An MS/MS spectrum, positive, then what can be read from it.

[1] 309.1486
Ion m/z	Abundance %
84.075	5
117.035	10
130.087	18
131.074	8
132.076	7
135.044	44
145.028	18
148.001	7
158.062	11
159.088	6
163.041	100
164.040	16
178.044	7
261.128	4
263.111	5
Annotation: [M+H]+ of C15H20N2O5; a weak lead is Caffeoyl lysine, NC(CCCCNC(=O)C=Cc1ccc(O)c(O)c1)C(=O)O or something close to it. This scan alone may not settle the call. Elutes at 0.7 min.
Assigned peaks: 117.035 = C8H5O+; 130.087 = C6H12NO2+; 135.044 = C8H7O2+; 145.028 = C9H5O2+; 163.041 = C9H7O3+
Chance of each structure for C15H20N2O5 [M+H]+: 0.30 Caffeoyl lysine, NC(CCCCNC(=O)C=Cc1ccc(O)c(O)c1)C(=O)O; 0.04 NCCCCC(NC(=O)C=Cc1ccc(O)c(O)c1)C(=O)O (in silico); 0.66 not listed

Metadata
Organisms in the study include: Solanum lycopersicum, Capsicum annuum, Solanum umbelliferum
Acquired on: micrOTOF-Q II
Preparation in this study: Tissue extracted in 2:2:1 ethyl acetate:methanol:water with bead beating, dried, resuspended in 9:1 methanol:water; Agilent 1290 UHPLC, C18 Kinetex column, Bruker QTOF ESI positive, DDA.
Extract: ethyl acetate:methanol:water 2:2:1
Project: 3D Nightshades MTQ
MassIVE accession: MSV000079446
